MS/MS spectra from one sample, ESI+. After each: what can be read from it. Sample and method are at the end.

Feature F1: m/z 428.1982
88.1138 1
100.1130 1
102.1298 2
153.0705 2
215.0268 3
233.0341 2
251.0544 1
327.0790 87 C18H16O4P+
369.1256 53 C21H22O4P+ (C3H9N lost)
409.8676 2
411.1714 100 C24H28O4P+ (NH3 lost)
428.1996 7 C24H31NO4P+ precursor
Annotation: C24H31NO4P+; most likely C24H27O4P as [M+NH4]+. No structure assigned. Likely class: Organic phosphoric acids and derivatives. Estimated probability 0.94. Elutes at 132 s.
Candidates for C24H27O4P [M+NH4]+, with the chance of each: Bis(2-isopropylphenyl) phenyl phosphate, CC(C)c1ccccc1OP(=O)(Oc1ccccc1)Oc1ccccc1C(C)C: 21% | phenyl bis(4-propan-2-ylphenyl) phosphate, CC(C)c1ccc(OP(=O)(Oc2ccccc2)Oc2ccc(C(C)C)cc2)cc1: 5% | other: 74%

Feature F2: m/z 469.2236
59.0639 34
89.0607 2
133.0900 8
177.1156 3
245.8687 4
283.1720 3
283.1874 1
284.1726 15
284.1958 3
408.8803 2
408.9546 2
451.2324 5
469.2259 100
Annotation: The ion is C26H34N2O4P+. This ion alone may not settle the call. Elutes at 132 s.

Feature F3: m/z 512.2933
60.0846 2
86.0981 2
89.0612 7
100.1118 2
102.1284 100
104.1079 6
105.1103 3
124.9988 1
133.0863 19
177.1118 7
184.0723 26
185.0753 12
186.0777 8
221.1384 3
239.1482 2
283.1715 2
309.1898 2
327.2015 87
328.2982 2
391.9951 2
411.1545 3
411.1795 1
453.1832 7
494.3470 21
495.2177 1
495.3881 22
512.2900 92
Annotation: Small ions: 104.1079 C5H14NO+, 102.1284 C6H16N+, 89.0612 C4H9O2+. Elutes at 135 s.

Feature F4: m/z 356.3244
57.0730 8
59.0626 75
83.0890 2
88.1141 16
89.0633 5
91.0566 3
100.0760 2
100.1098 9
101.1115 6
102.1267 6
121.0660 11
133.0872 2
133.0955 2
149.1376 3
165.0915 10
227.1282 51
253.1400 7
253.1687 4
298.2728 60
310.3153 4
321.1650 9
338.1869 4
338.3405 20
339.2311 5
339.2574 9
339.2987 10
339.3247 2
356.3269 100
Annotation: Precursor loses NH3 to 339.2987. Small ions: 102.1267 C6H16N+. Elutes at 147 s.

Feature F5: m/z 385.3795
57.0689 1
59.0610 4
88.0762 5 C4H10NO+
88.1132 100 C5H14N+
102.1288 3
228.1301 3
255.1296 1
256.1275 5
264.9479 1
298.1764 2
298.2629 1
311.3181 2
325.3285 2
385.3740 25
Annotation: Best ion formula, uncertain: C23H49N2O2+. Estimated probability 0.76. Elutes at 148 s.

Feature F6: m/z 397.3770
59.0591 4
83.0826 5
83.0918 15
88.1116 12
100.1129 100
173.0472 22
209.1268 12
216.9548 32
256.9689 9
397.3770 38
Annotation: Small ions: 100.1129 C6H14N+, 88.1116 C5H14N+. Elutes at 149 s.

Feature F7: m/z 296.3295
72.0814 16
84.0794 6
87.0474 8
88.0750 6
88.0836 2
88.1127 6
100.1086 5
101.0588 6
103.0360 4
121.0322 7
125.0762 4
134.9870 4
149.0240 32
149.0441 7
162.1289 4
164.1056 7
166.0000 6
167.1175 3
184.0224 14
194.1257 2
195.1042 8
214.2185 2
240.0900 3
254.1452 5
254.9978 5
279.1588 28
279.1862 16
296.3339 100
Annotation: The ion is C20H42N+. This ion alone may not settle the call. Elutes at 156 s.

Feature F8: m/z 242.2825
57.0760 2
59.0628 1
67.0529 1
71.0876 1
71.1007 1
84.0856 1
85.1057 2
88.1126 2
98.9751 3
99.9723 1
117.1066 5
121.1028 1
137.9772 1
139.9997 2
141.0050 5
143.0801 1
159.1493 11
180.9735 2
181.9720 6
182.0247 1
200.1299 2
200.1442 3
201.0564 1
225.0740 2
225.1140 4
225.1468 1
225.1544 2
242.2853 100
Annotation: Small ions: 88.1126 C5H14N+. Elutes at 162 s.

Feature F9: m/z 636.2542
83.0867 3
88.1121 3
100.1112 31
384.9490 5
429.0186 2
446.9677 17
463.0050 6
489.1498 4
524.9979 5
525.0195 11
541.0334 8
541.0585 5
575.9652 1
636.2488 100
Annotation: Small ions: 100.1112 C6H14N+, 88.1121 C5H14N+, 83.0867 C6H11+. Elutes at 181 s.

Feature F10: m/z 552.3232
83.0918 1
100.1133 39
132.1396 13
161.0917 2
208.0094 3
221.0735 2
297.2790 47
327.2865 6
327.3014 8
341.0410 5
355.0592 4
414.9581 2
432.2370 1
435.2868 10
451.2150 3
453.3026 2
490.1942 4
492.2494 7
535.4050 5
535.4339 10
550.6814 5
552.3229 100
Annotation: Small ions: 132.1396 C7H18NO+, 100.1133 C6H14N+. Elutes at 189 s.

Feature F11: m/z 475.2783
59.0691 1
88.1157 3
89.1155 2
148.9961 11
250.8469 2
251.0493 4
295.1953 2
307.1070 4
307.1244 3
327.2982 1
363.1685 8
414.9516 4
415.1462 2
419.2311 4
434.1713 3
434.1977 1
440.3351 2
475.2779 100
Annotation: Best ion formula, uncertain: C22H45NaO7P+. This ion alone may not settle the call. Elutes at 193 s.

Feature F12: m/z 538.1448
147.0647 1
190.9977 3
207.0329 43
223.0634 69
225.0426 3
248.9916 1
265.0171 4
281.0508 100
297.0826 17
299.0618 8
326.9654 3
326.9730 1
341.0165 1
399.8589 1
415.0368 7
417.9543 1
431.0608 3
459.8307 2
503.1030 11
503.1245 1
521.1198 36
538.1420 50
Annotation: Reads as siloxane background ion. Estimated probability 0.95. Elutes at 267 s.

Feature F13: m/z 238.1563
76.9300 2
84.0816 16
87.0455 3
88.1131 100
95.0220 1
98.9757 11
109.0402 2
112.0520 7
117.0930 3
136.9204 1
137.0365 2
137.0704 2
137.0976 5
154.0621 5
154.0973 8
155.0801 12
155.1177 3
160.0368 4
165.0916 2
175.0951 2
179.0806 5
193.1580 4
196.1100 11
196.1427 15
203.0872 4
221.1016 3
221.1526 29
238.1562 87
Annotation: Precursor loses C3H6 to 196.1100. Small ions: 88.1131 C5H14N+, 84.0816 C5H10N+. Candidate ion formulas, none certain: C10H25NO3P+ (61% of fragment height). Elutes at 275 s.

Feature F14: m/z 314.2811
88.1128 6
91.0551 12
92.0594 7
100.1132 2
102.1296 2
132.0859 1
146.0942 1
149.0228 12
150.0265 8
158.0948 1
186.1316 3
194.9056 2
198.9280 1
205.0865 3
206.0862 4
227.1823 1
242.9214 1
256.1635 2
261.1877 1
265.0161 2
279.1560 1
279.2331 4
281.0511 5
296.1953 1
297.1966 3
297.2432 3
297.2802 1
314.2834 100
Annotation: Small ions: 100.1132 C6H14N+, 91.0551 C7H7+, 88.1128 C5H14N+. Elutes at 283 s.

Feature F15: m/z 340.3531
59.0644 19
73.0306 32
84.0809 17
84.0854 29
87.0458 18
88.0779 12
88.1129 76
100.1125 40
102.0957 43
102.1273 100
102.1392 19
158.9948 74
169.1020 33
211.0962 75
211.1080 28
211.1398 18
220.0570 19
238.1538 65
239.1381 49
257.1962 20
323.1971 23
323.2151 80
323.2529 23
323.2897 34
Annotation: Small ions: 102.1273 C6H16N+, 100.1125 C6H14N+, 88.1129 C5H14N+, 84.0809 C5H10N+. Elutes at 323 s.

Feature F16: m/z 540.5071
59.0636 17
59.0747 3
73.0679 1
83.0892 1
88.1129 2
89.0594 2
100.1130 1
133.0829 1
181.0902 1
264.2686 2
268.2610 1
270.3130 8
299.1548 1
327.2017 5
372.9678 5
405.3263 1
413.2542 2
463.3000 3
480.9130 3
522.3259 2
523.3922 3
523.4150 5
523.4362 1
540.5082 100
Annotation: Small ions: 89.0594 C4H9O2+, 88.1129 C5H14N+. Elutes at 329 s.

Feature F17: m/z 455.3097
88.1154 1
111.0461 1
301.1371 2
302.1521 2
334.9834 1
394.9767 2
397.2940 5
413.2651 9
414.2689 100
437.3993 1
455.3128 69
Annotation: Candidate ion formulas, none certain: C24H43N2O6+ (71% of fragment height). Elutes at 340 s.

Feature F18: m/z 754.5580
83.0840 1 C6H11+
88.1119 2
100.1112 1
102.1288 6
565.5125 18
565.5406 1
673.2460 2
692.8680 5
694.4597 1
736.3355 2
737.5290 8 C39H78O10P+ (NH3 lost)
752.1240 1
754.5515 100 C39H81NO10P+ precursor
Annotation: Best ion formula, uncertain: C39H81NO10P+. Estimated probability 0.51. Elutes at 345 s.

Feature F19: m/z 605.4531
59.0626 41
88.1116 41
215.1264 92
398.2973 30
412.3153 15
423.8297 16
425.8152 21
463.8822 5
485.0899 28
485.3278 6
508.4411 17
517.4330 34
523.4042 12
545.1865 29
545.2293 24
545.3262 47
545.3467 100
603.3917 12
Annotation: Best ion formula, uncertain: C32H65N2O6S+. This ion alone may not settle the call. Elutes at 355 s.

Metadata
Material: lipid standards
Run type: standard
Project: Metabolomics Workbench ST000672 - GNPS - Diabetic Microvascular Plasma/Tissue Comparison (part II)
Tags: Metabolomics Workbench, ST000672, MS analysis
Repository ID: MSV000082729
